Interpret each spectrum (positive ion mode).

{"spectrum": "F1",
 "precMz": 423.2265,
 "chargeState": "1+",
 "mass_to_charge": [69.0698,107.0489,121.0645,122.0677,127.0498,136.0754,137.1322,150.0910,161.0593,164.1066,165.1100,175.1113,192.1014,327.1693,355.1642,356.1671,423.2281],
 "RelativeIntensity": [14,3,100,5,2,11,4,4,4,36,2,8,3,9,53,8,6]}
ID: [M+H]+ of C25H30N2O4; probably Alternarizine B, COc1ccc(CC2C(=O)NC(Cc3ccc(OCC=C(C)C)cc3)C(=O)N2C)cc1 or a near isomer. (p = 0.74). It comes off at 5.4 min.
Chance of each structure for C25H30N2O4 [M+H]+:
  Alternarizine B, COc1ccc(CC2C(=O)NC(Cc3ccc(OCC=C(C)C)cc3)C(=O)N2C)cc1, p=74%
  other, p=26%
Peak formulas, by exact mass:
  69.0698 C5H9+
  121.0645 C8H9O+
  136.0754 C8H10NO+
  150.0910 C9H12NO+
  161.0593 C10H9O2+
  164.1066 C10H14NO+
  175.1113 C12H15O+
  327.1693 C19H23N2O3+
  355.1642 C20H23N2O4+
  423.2281 C25H31N2O4+ (precursor)

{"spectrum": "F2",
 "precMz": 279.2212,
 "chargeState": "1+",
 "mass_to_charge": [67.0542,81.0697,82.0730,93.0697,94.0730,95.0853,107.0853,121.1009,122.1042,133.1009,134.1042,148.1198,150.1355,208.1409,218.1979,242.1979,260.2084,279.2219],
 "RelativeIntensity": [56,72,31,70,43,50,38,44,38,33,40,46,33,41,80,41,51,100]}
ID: Fragments with one fitting formula: 67.0542 C5H7+. It comes off at 5.4 min.

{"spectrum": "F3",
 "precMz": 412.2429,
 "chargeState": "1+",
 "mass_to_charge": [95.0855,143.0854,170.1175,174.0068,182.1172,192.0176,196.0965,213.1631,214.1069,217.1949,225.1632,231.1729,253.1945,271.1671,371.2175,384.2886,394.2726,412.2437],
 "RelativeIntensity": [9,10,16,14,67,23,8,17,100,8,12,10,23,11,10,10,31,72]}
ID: Fragments with one fitting formula: 170.1175 C9H16NO2+, 143.0854 C11H11+, 95.0855 C7H11+. It comes off at 5.6 min.

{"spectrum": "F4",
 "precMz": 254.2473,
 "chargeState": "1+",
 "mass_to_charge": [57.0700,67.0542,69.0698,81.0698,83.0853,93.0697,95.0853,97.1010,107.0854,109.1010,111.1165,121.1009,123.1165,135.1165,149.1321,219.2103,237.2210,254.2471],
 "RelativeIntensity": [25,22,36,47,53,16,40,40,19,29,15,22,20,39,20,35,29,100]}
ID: C16H32NO+; most likely C16H31NO as [M+H]+. No structure assigned. (p = 0.75). It comes off at 5.8 min.
Peak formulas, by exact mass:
  57.0700 C4H9+
  67.0542 C5H7+
  69.0698 C5H9+
  81.0698 C6H9+
  83.0853 C6H11+
  93.0697 C7H9+
  95.0853 C7H11+
  97.1010 C7H13+
  107.0854 C8H11+
  109.1010 C8H13+
  111.1165 C8H15+
  123.1165 C9H15+
  135.1165 C10H15+
  219.2103 C16H27+
  237.2210 C16H29O+
  254.2471 C16H32NO+ (precursor)

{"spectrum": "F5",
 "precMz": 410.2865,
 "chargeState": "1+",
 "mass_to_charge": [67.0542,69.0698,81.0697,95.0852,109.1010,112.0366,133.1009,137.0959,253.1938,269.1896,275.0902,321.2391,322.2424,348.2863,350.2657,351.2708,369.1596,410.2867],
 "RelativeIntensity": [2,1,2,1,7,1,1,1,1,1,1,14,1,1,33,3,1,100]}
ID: Tentative composition C21H41NNaO5+. (p = 0.82). It comes off at 5.9 min.
Peak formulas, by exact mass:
  67.0542 C5H7+
  81.0697 C6H9+
  109.1010 C8H13+
  137.0959 C9H13O+
  321.2391 C18H34NaO3+
  350.2657 C19H37NNaO3+
  410.2867 C21H41NNaO5+ (precursor)

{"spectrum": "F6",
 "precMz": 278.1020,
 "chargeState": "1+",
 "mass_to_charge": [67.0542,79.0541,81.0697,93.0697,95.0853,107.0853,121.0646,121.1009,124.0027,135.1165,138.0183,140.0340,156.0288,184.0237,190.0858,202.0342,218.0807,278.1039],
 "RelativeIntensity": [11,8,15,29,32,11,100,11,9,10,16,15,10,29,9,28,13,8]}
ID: Likely MCA17-1, CC=CC=CC=CC(O)=C1C(=O)NC(CC(=O)O)C1=O (C14H15NO5, [M+H]+). (p = 0.73). It comes off at 5.9 min.
Chance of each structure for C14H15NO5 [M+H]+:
  MCA17-1, CC=CC=CC=CC(O)=C1C(=O)NC(CC(=O)O)C1=O, p=73%
  other, p=27%
Peak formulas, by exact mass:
  67.0542 C5H7+ (*C=CC=CC)
  79.0541 C6H7+
  81.0697 C6H9+
  93.0697 C7H9+ (*C=CC=CC=CC)
  95.0853 C7H11+ (*C=CC=CC=CC)
  107.0853 C8H11+
  121.0646 C8H9O+
  138.0183 C6H4NO3+
  140.0340 C6H6NO3+
  156.0288 C6H6NO4+
  184.0237 C7H6NO5+ (*C(O)=C1C(=O)NC(CC(=O)O)C1=O)
  190.0858 C11H12NO2+
  218.0807 C12H12NO3+ (*C1NC(=O)C(=C(O)C=CC=CC=CC)C1=O)
  278.1039 C14H16NO5+ (precursor)

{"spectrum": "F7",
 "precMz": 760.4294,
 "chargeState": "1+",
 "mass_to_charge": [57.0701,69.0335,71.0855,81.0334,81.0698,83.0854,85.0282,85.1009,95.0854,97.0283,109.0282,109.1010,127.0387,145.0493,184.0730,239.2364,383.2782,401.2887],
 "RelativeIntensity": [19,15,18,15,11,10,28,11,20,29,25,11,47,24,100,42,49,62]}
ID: Fragments with one fitting formula: 145.0493 C6H9O4+, 127.0387 C6H7O3+, 109.1010 C8H13+, 109.0282 C6H5O2+, 97.0283 C5H5O2+, 95.0854 C7H11+, 85.1009 C6H13+, 85.0282 C4H5O2+, 83.0854 C6H11+, 81.0698 C6H9+, 81.0334 C5H5O+, 71.0855 C5H11+, 69.0335 C4H5O+, 57.0701 C4H9+. It comes off at 6.2 min.

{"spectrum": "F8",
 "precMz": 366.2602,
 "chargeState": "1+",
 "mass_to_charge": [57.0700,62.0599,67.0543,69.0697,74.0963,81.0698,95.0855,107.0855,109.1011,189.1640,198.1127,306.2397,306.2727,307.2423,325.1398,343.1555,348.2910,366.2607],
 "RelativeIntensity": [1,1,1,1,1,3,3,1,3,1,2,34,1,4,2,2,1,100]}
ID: Tentative composition C19H37NNaO4+. (p = 0.80). It comes off at 6.6 min.
Peak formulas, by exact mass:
  81.0698 C6H9+
  95.0855 C7H11+
  109.1011 C8H13+
  198.1127 C10H16NO3+
  306.2397 C17H33NNaO2+
  366.2607 C19H37NNaO4+ (precursor)

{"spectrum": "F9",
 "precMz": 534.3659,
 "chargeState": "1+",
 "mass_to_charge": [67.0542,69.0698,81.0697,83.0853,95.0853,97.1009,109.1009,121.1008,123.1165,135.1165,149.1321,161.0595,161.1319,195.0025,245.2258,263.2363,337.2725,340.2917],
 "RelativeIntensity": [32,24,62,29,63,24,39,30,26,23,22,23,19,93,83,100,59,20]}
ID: Fragments with one fitting formula: 161.1319 C12H17+, 149.1321 C11H17+, 135.1165 C10H15+, 123.1165 C9H15+, 109.1009 C8H13+, 97.1009 C7H13+, 95.0853 C7H11+, 83.0853 C6H11+, 81.0697 C6H9+, 69.0698 C5H9+, 67.0542 C5H7+. It comes off at 6.7 min.

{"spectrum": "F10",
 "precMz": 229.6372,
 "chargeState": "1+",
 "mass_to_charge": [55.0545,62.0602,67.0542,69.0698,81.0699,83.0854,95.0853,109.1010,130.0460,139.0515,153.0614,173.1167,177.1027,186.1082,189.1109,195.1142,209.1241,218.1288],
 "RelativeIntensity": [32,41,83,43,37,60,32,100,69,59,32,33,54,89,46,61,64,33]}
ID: No annotation. It comes off at 7.2 min.

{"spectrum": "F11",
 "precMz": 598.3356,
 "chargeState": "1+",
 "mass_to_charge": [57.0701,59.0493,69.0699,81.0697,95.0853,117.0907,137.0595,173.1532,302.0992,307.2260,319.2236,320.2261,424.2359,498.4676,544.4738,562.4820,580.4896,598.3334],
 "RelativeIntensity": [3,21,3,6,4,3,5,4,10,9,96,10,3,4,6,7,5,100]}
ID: Fragments with one fitting formula: 137.0595 C8H9O2+, 81.0697 C6H9+, 59.0493 C3H7O+. It comes off at 7.2 min.

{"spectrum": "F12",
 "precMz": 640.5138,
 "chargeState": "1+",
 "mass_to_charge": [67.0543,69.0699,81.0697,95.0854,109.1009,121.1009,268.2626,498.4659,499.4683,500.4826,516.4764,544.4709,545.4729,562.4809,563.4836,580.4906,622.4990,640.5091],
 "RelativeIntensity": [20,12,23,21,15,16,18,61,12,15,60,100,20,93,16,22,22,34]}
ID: Tentative composition C37H70NO7+. (p = 0.76). It comes off at 7.9 min.
Peak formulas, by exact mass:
  67.0543 C5H7+
  69.0699 C5H9+
  81.0697 C6H9+
  95.0854 C7H11+
  109.1009 C8H13+
  268.2626 C17H34NO+
  498.4659 C34H60NO+
  500.4826 C34H62NO+
  516.4764 C34H62NO2+
  544.4709 C35H62NO3+
  562.4809 C35H64NO4+
  580.4906 C35H66NO5+
  640.5091 C37H70NO7+ (precursor)

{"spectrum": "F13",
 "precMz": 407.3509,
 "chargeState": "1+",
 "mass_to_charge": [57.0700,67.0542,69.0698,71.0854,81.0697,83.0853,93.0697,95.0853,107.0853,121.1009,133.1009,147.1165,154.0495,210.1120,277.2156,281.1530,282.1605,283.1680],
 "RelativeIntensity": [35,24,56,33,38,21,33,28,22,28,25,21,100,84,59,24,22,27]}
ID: Fragments with one fitting formula: 154.0495 C7H8NO3+, 147.1165 C11H15+, 133.1009 C10H13+, 107.0853 C8H11+, 95.0853 C7H11+, 93.0697 C7H9+, 83.0853 C6H11+, 81.0697 C6H9+, 71.0854 C5H11+, 69.0698 C5H9+, 67.0542 C5H7+, 57.0700 C4H9+. It comes off at 8.3 min.

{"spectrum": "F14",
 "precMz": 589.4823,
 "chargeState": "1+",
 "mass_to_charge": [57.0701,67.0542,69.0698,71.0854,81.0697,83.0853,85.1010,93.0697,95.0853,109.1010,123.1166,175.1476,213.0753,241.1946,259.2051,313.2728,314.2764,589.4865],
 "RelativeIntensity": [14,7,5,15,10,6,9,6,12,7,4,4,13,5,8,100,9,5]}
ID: C37H65O5+; most likely C37H64O5 as [M+H]+. No structure assigned. (p = 0.88). It comes off at 9.5 min.
Peak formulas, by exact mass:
  57.0701 C4H9+
  67.0542 C5H7+
  69.0698 C5H9+
  71.0854 C5H11+
  81.0697 C6H9+
  83.0853 C6H11+
  85.1010 C6H13+
  93.0697 C7H9+
  95.0853 C7H11+
  109.1010 C8H13+
  213.0753 C10H13O5+
  241.1946 C18H25+
  259.2051 C18H27O+
  313.2728 C19H37O3+
  589.4865 C37H65O5+ (precursor)

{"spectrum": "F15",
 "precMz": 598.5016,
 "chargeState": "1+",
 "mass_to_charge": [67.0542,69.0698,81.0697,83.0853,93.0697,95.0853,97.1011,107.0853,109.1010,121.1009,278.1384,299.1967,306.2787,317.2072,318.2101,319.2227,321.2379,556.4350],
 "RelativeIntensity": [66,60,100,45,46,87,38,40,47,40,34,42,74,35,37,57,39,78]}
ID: Fragments with one fitting formula: 109.1010 C8H13+, 107.0853 C8H11+, 97.1011 C7H13+, 95.0853 C7H11+, 93.0697 C7H9+, 83.0853 C6H11+, 81.0697 C6H9+, 69.0698 C5H9+, 67.0542 C5H7+. It comes off at 9.6 min.

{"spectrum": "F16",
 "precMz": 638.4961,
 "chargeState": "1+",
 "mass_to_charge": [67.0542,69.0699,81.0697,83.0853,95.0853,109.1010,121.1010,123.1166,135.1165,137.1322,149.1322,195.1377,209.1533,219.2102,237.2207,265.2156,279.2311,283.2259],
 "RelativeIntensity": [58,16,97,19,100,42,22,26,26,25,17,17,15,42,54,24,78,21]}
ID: Tentative composition C37H68NO7+. Another ion of the same compound would help confirm this. (p = 0.51). It comes off at 9.7 min.
Peak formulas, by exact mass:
  67.0542 C5H7+
  69.0699 C5H9+
  81.0697 C6H9+
  83.0853 C6H11+
  95.0853 C7H11+
  109.1010 C8H13+
  123.1166 C9H15+
  135.1165 C10H15+
  137.1322 C10H17+
  149.1322 C11H17+
  195.1377 C12H19O2+
  209.1533 C13H21O2+
  219.2102 C16H27+
  237.2207 C16H29O+
  265.2156 C17H29O2+
  279.2311 C18H31O2+
  283.2259 C17H31O3+

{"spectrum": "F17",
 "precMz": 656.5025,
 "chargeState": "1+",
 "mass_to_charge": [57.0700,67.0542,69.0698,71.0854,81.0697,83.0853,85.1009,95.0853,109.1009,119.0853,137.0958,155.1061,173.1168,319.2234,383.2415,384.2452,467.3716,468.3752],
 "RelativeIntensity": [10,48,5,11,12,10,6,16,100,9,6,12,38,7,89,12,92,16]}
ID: Fragments with one fitting formula: 173.1168 C9H17O3+, 155.1061 C9H15O2+, 137.0958 C9H13O+, 119.0853 C9H11+, 109.1009 C8H13+, 95.0853 C7H11+, 85.1009 C6H13+, 83.0853 C6H11+, 81.0697 C6H9+, 71.0854 C5H11+, 67.0542 C5H7+, 57.0700 C4H9+. It comes off at 9.8 min.

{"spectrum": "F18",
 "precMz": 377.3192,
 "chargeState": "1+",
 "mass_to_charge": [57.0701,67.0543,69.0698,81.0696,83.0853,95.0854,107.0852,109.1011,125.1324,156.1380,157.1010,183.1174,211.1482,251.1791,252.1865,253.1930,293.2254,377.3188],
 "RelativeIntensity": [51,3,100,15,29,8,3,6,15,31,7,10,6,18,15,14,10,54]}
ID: C28H41+; most likely C28H44O2 as [M+H-2H2O]+. No structure assigned. Class: Steroids and steroid derivatives. (p = 0.83). It comes off at 10.8 min.
Chance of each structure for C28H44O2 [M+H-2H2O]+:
  5,6-Epoxyergosterol, CC(C)C(C)C=CC(C)C1CCC2C3=CC4OC45CC(O)CCC5(C)C3CCC21C, p=21%
  CC(C)C(C)C=CC(C)C1CCC2C3=CCC4(O)CC(O)CCC4(C)C3=CCC21C (in silico), p=4%
  CC(C)C(C)C=CC(C)C1CCC2C3=CC(O)C4=CC(O)CCC4(C)C3CCC21C (in silico), p=4%
  other, p=71%
Peak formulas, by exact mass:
  57.0701 C4H9+
  69.0698 C5H9+
  81.0696 C6H9+
  83.0853 C6H11+
  95.0854 C7H11+
  109.1011 C8H13+
  125.1324 C9H17+
  157.1010 C12H13+
  183.1174 C14H15+
  211.1482 C16H19+
  251.1791 C19H23+
  252.1865 C19H24+•
  293.2254 C22H29+
  377.3188 C28H41+ (precursor)

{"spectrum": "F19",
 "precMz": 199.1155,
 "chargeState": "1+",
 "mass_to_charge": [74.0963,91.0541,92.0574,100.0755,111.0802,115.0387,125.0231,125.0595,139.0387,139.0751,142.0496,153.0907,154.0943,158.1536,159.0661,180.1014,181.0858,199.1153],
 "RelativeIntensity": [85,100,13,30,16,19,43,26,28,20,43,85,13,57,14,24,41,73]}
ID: Tentative composition C10H16NO3+. What was isolated is the M+1 isotope of that ion. (p = 0.81). It comes off at 11.9 min.

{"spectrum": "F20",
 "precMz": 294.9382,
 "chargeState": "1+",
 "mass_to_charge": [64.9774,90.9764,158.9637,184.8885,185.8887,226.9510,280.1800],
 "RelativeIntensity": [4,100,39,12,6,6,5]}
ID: Reads as inorganic or metal-containing ion. (p = 0.80). It comes off at 12.1 min.

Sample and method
Sample origin: Alternaria
MS platform: Q Exactive
Extract: ethyl acetate
Method: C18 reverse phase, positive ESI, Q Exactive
Time: 3 weeks
Material: fungal culture extract
Title: Chemical and Genetic Fungal Diversity
